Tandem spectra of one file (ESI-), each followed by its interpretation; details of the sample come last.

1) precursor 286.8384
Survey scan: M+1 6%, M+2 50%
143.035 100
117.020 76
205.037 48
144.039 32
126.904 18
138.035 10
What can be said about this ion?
No annotation. tR 24 s.

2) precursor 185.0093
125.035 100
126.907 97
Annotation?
Composition C7H5O6-; not identified further. Another ion of the same compound would help confirm this. Much of the strong signal is not assigned to this ion. The spectrum may be mixed. tR 32 s.

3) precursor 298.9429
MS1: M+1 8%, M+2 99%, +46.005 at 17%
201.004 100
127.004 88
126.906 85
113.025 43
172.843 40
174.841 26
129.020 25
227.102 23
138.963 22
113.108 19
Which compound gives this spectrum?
No confident match or formula. tR 34 s.

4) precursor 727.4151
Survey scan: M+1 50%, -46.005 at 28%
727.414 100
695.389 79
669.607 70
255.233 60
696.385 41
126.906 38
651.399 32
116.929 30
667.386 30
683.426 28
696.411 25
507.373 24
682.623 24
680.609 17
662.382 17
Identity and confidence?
Precursor loses CH4O to 695.389, CO2 to 683.426. tR 638 s.

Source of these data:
Species: Asparagopsis taxiformis
Instrument: Bruker timsTOF
Sampling year: 2021
Time: Fall
Material: gametophyte thalli
Sample: chromatography: Reversed phase; Phenomenex Kinetex C18 (50 x 2.1mm,1.7um)
Project: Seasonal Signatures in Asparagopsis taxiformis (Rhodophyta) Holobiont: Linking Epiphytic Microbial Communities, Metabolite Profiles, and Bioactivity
